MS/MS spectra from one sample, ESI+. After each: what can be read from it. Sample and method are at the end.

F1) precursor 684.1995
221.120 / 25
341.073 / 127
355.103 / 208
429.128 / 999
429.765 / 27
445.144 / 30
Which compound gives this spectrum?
Reads as siloxane background ion. This scan alone may not settle the call. Retention time: 61.9 min.

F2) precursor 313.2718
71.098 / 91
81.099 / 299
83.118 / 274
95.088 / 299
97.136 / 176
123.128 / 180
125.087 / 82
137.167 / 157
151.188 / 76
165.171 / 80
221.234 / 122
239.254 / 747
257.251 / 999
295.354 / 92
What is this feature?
The ion is C19H37O3+. This scan alone may not settle the call. Retention time: 62.0 min.

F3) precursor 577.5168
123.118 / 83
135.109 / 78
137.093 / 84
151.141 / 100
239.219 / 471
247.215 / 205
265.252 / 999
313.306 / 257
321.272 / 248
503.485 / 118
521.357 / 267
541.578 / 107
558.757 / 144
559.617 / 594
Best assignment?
Tentative composition C37H69O4+. Retention time: 62.1 min.

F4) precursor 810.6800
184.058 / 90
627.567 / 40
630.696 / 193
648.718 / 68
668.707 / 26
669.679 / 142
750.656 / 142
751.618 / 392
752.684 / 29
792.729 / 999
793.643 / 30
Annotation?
Tentative composition C48H92NO8+. This scan alone may not settle the call. Some main peaks are unassigned, so the spectrum may be mixed. Retention time: 62.1 min.

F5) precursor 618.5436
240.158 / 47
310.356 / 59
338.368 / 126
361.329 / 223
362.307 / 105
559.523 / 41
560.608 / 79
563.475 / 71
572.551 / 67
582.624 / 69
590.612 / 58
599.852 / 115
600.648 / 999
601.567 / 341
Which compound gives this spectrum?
Reads as inorganic or metal-containing ion. Retention time: 62.1 min.

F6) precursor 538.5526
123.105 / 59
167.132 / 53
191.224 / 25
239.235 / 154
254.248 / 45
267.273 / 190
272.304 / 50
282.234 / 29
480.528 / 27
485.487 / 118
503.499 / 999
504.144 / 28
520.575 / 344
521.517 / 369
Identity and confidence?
The ion is C35H72NO2+. This scan alone may not settle the call. Retention time: 62.2 min.

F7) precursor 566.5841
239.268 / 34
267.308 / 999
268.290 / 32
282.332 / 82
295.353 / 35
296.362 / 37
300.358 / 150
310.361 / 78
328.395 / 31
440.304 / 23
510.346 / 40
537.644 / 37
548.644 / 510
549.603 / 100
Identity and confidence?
Tentative composition C37H76NO2+. This scan alone may not settle the call. Retention time: 62.2 min.

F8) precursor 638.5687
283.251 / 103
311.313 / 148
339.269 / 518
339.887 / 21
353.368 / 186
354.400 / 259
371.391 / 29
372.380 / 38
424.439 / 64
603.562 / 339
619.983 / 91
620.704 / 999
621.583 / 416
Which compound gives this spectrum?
Tentative composition C39H76NO5+. This scan alone may not settle the call. Some main peaks are unassigned, so the spectrum may be mixed. Retention time: 62.4 min.

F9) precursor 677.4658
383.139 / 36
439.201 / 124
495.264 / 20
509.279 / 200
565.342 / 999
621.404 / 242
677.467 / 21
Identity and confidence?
Tentative composition C43H66O4P+. Retention time: 62.4 min.
Peak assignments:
- 677.467 precursor
- 621.404 C39H58O4P+ (loss of C4H8)
- 565.342 C35H50O4P+ (loss of C8H16)
- 509.279 C31H42O4P+ (loss of C12H24)
- 439.201 C26H32O4P+

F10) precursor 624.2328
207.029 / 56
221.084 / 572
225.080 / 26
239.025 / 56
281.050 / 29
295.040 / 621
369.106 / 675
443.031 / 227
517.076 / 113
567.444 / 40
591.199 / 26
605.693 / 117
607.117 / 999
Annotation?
Reads as siloxane background ion. This scan alone may not settle the call. Retention time: 62.5 min.

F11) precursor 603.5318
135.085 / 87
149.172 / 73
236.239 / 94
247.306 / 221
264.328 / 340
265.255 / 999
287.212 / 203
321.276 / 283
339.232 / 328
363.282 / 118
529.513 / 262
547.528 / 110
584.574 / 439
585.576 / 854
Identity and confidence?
Tentative composition C39H71O4+. Retention time: 62.5 min.

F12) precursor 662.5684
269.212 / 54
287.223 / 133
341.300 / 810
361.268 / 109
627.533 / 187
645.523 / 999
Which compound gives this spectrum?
The ion is C41H76NO5+. This scan alone may not settle the call. Some main peaks are unassigned, so the spectrum may be mixed. Retention time: 62.5 min.

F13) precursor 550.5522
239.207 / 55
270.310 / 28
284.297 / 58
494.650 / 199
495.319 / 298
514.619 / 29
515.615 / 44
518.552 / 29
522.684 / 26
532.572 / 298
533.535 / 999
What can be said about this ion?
The ion is C36H72NO2+. This scan alone may not settle the call. Some main peaks are unassigned, so the spectrum may be mixed. Retention time: 62.6 min.

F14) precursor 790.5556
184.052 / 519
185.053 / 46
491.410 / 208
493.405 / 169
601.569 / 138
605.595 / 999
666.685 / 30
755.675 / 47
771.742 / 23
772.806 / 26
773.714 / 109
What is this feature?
Tentative composition C42H81NO10P+. This scan alone may not settle the call. Retention time: 62.7 min.

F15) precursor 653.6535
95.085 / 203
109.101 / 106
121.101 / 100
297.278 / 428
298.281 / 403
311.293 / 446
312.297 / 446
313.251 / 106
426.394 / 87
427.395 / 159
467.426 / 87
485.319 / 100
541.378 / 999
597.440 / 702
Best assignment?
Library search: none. No confident formula. Small ions: 121.101 C9H13+, 109.101 C8H13+, 95.085 C7H11+. Retention time: 62.7 min.

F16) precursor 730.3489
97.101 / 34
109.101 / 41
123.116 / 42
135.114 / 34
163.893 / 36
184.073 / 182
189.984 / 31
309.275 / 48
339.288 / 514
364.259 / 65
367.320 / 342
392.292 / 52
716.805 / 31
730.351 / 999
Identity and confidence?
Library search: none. No confident formula. Small ions: 123.116 C9H15+, 109.101 C8H13+, 97.101 C7H13+. Retention time: 62.8 min.

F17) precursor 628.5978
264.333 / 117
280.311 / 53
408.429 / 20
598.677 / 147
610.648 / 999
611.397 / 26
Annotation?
The ion is C42H78NO2+. This scan alone may not settle the call. Some main peaks are unassigned, so the spectrum may be mixed. Retention time: 63.0 min.

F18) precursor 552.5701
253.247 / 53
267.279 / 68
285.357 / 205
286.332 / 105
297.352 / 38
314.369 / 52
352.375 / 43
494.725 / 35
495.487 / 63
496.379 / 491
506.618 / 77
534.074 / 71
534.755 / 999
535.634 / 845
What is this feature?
The ion is C36H74NO2+. This scan alone may not settle the call. Retention time: 63.1 min.

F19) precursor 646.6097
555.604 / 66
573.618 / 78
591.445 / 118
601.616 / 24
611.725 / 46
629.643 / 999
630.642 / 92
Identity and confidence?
Tentative composition C42H80NO3+. This scan alone may not settle the call. Some main peaks are unassigned, so the spectrum may be mixed. Retention time: 63.1 min.

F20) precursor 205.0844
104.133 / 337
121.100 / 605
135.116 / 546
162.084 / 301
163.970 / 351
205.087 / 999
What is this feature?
Tentative composition C12H13O3+. This scan alone may not settle the call. Retention time: 63.2 min.

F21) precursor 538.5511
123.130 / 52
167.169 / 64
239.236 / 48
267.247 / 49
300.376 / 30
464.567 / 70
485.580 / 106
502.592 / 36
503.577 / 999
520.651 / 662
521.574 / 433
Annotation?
Reads as inorganic or metal-containing ion. Retention time: 63.2 min.

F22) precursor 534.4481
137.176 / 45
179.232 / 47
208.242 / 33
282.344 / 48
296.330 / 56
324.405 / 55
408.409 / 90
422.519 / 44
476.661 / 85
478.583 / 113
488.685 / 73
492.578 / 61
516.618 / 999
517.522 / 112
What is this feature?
The ion is C33H60NO4+. This scan alone may not settle the call. Retention time: 63.4 min.

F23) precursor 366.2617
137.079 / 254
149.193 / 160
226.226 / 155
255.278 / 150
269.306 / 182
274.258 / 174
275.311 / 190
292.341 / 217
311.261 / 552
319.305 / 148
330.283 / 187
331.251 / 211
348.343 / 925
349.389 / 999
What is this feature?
Tentative composition C21H36NO4+. This scan alone may not settle the call. Retention time: 63.4 min.

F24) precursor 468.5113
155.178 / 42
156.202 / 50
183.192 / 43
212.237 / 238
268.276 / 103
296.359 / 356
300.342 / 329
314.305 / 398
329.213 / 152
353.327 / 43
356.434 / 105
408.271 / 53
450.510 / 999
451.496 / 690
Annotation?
Tentative composition C31H66NO+. Some main peaks are unassigned, so the spectrum may be mixed. Retention time: 63.6 min.

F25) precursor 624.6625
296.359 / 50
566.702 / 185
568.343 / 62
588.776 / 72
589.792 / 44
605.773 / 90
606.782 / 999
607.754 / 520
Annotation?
The ion is C41H86NO2+. This scan alone may not settle the call. Retention time: 63.6 min.

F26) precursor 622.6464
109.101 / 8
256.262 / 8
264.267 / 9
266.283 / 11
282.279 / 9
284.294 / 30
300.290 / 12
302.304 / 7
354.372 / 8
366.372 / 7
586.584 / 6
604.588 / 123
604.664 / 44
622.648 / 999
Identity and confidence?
Tentative composition C41H84NO2+. Retention time: 63.6 min.

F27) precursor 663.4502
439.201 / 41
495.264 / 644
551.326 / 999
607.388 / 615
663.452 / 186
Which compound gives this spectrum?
Likely Tris(2,4-di-tert-butylphenyl)phosphate, CC(C)(C)c1ccc(OP(=O)(Oc2ccc(C(C)(C)C)cc2C(C)(C)C)Oc2ccc(C(C)(C)C)cc2C(C)(C)C)c(C(C)(C)C)c1 or a close isomer (C42H63O4P, [M+H]+). Retention time: 63.6 min.
Peak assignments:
- 663.452 precursor
- 607.388 C38H56O4P+ (loss of C4H8)
- 551.326 C34H48O4P+ (loss of C8H16)
- 495.264 C30H40O4P+ (loss of C12H24)
- 439.201 C26H32O4P+
Structure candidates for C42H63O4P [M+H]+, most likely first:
- Tris(2,4-di-tert-butylphenyl)phosphate, CC(C)(C)c1ccc(OP(=O)(Oc2ccc(C(C)(C)C)cc2C(C)(C)C)Oc2ccc(C(C)(C)C)cc2C(C)(C)C)c(C(C)(C)C)c1 (0.40)
- tris(3,5-ditert-butylphenyl) phosphate, CC(C)(C)c1cc(OP(=O)(Oc2cc(C(C)(C)C)cc(C(C)(C)C)c2)Oc2cc(C(C)(C)C)cc(C(C)(C)C)c2)cc(C(C)(C)C)c1 (0.04)
- none of these (0.56)

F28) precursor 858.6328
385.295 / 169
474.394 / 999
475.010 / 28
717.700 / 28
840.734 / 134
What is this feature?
The ion is C51H89NO7P+. Class: Glycerophospholipids. This scan alone may not settle the call. Retention time: 63.7 min.
Peak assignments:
- 474.394 C30H52NO3+

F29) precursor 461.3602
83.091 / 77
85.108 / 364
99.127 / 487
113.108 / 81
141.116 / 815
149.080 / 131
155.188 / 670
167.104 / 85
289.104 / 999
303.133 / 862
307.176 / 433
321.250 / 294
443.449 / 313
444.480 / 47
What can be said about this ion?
The ion is C29H49O4+. This scan alone may not settle the call. Some main peaks are unassigned, so the spectrum may be mixed. Retention time: 63.7 min.

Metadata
Organism: Homo sapiens
Instrument: LTQ Orbitrap Velos
Sample: extract: MPLEx chloroform phase (lipids); time: 36 h; material: primary human microvascular endothelial cells; treatment: icMERS-CoV infection; method: lipidomics, positive mode, HSS T3 column, LTQ Orbitrap Velos
Data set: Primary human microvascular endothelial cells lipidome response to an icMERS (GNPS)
